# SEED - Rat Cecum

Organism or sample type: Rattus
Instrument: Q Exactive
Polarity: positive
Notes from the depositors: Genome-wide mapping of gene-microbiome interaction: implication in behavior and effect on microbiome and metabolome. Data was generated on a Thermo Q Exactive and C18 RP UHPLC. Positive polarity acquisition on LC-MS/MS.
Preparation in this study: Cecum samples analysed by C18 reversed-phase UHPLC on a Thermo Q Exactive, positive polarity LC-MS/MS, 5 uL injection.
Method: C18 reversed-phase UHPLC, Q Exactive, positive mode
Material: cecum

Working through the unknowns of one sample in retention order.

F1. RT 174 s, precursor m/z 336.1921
70.0656 6 C4H8N+
84.0809 6 C5H10N+
91.0238 6
136.0619 8
200.0948 6 C12H12N2O+•
204.1249 11 C12H16N2O+•
290.1855 12 C16H24N3O2+ (loss of CH2O2)
336.1919 100 C17H26N3O4+ precursor
Result: Ion C17H26N3O4+, likely [M+H]+ of C17H25N3O4; structure open. This scan alone may not settle the call.
Structure candidates for C17H25N3O4 [M+H]+, most likely first: Ile-Gly-Phe, CCC(C)C(N)C(=O)NCC(=O)NC(Cc1ccccc1)C(=O)O, p=42%; Leu-Gly-Phe, CC(C)CC(N)C(=O)NCC(=O)NC(Cc1ccccc1)C(=O)O, p=11%; other, p=47%

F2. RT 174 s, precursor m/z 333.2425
60.9347 4
77.0154 4
81.0704 7 C6H9+
107.0856 11 C8H11+
159.1165 9 C12H15+
161.1331 8 C12H17+
291.1433 10
317.0934 9
333.2439 100 C21H33O3+ precursor
Result: Ion C21H33O3+, likely [M+H]+ of C21H32O3; structure open.
Structure candidates for C21H32O3 [M+H]+, most likely first: 5beta-dihydrodeoxycorticosterone, CC12CCC(=O)CC1CCC1C2CCC2(C)C(C(=O)CO)CCC12, p=41%; oxymetholone, CC12CC(=CO)C(=O)CC1CCC1C2CCC2(C)C1CCC2(C)O, p=13%; Alfaxalone, CC(=O)C1CCC2C3CCC4CC(O)CCC4(C)C3C(=O)CC12C, p=8%; other, p=38%

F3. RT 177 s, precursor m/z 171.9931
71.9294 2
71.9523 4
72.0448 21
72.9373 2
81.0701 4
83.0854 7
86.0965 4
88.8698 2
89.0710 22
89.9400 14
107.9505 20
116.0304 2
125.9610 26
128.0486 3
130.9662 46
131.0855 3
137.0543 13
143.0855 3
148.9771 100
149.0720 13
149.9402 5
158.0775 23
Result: Reads as inorganic or metal-containing ion.

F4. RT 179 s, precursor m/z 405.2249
387.2141 11 C21H32NaO5+ (loss of H2O)
388.2195 1
405.2247 100 C21H34NaO6+ precursor
Result: Ion C21H34NaO6+, likely [M+Na]+ of C21H34O6; structure open. This scan alone may not settle the call.
Structure candidates for C21H34O6 [M+Na]+, most likely first: Sarcostin, CC(O)C1(O)CCC2(O)C3(O)CC=C4CC(O)CCC4(C)C3CC(O)C12C, p=14%; CC(O)C1(O)CCC2(O)C3CC=C4CC(O)CCC4(C)C3C(O)C2(O)C1C, p=3%; other, p=83%

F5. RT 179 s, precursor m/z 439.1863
72.0810 39 C4H10N+
86.0965 10 C5H12N+
162.7978 6
201.0542 100 C12H9O3+
216.0422 7
256.0606 72 C14H10NO4+
298.1086 12
323.0917 38 C19H15O5+
326.3780 8
422.1610 36 C24H24NO6+ (loss of NH3)
439.1866 64 C24H27N2O6+ precursor
Result: Ion C24H27N2O6+, likely [M+H]+ of C24H26N2O6; structure open.

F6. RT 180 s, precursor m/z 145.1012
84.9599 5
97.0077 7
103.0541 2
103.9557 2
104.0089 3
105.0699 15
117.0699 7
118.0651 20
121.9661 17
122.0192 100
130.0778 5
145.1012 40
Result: Best ion formula, uncertain: C11H13+. Possibly formed in the source. Much of the strong signal is not assigned to this ion.

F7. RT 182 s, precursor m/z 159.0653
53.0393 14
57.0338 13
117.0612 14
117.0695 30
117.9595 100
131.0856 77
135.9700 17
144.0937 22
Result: Best ion formula, uncertain: C7H11O4+. This scan alone may not settle the call.

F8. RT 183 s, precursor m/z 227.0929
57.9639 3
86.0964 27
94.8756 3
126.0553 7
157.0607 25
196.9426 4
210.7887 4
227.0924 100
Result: By mass alone: 86.0964 C5H12N+. Often a marker: 86.0964 (leucine or isoleucine immonium); isomers are possible. No confident formula. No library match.

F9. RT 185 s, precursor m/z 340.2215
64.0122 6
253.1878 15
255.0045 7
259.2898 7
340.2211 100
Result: Best ion formula, uncertain: C17H30N3O4+. This scan alone may not settle the call.

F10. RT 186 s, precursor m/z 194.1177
58.0656 19 C3H8N+
71.9520 6
107.0492 3 C7H7O+ (loss of C4H9NO)
111.9682 1
112.9783 3
130.9889 1
135.0439 64 C8H7O2+ (loss of C3H9N)
136.0473 3
194.1174 100 C11H16NO2+ precursor
Result: Tentatively (4-carboxyphenyl)methyl-trimethylazanium, C[N+](C)(C)Cc1ccc(C(=O)O)cc1 (C11H16NO2, [M]+).
Structure candidates for C11H16NO2 [M]+, most likely first: (4-carboxyphenyl)methyl-trimethylazanium, C[N+](C)(C)Cc1ccc(C(=O)O)cc1, p=57%; (3-carboxyphenyl)methyl-trimethylazanium, C[N+](C)(C)Cc1cccc(C(=O)O)c1, p=6%; other, p=37%

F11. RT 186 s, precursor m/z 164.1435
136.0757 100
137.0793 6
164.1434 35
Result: Ion formula C11H18N+; adduct and structure open. Much of the strong signal is not assigned to this ion.

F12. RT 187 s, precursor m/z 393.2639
56.0788 3
56.9374 3
59.0457 4
60.9877 3
81.0700 4 C6H9+
91.0543 4 C7H7+
95.0859 4 C7H11+
107.0854 8 C8H11+
109.1001 4
133.1011 18 C10H13+
145.1010 6 C11H13+
159.1170 5 C12H15+
185.1323 5 C14H17+
193.0991 4
226.2840 4
283.2051 6 C20H27O+
295.2037 7
309.2179 4
311.2372 6 C22H31O+ (loss of CH6O4)
357.2412 5 C23H33O3+ (loss of 2 H2O)
393.2648 100 C23H37O5+ precursor
Result: Best ion formula, uncertain: C23H37O5+.
Structure candidates for C23H36O5 [M+H]+, most likely first: COC(=O)C1CCC2(O)C3CCC4CC(OC(C)=O)CCC4(C)C3CCC12C, p=7%; CC1C(=O)C23C4CC5C(C)(C)CCC(O)C5(C)C2C(O)CC1C3OC(C)(C)O4, p=6%; CC1CCC2C(CCC3CC(O)CCC32C)C(O)CC(O)C1C1=CC(=O)OC1, p=4%; other, p=83%

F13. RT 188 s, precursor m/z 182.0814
56.9653 8
113.9634 10
116.9721 26
118.9674 29
123.0441 7 C7H7O2+ (loss of C2H5NO)
134.8603 5
136.0758 100 C8H10NO+ (loss of CH2O2)
139.9873 6
140.0695 12 C7H10NO2+ (loss of C2H2O)
140.9516 7
164.0705 90 C9H10NO2+ (loss of H2O)
179.2136 6
Result: Ion C9H12NO3+, likely [M+H]+ of C9H11NO3; structure open.
Structure candidates for C9H11NO3 [M+H]+, most likely first: Tyrosine, NC(Cc1ccc(O)cc1)C(=O)O, p=13%; other, p=87%

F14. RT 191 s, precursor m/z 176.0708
130.0652 100 C9H8N+ (loss of CH2O2)
131.0689 4
145.0282 3
176.0708 26 C10H10NO2+ precursor
Result: Tentatively Indole-3-acetic acid, O=C(O)Cc1c[nH]c2ccccc12 (C10H9NO2, [M+H]+).
Structure candidates for C10H9NO2 [M+H]+, most likely first: Indole-3-acetic acid, O=C(O)Cc1c[nH]c2ccccc12, p=61%; 1H-indol-3-ylmethyl formate, O=COCc1c[nH]c2ccccc12, p=4%; other, p=35%

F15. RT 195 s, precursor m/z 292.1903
61.0283 2 C2H5O2+
92.0995 2
126.0909 2 C7H12NO+
166.0864 2 C9H12NO2+
168.1021 2 C9H14NO2+
230.1549 5
292.1904 100 C17H26NO3+ precursor
Result: Ion C17H26NO3+, likely [M+H]+ of C17H25NO3; structure open.
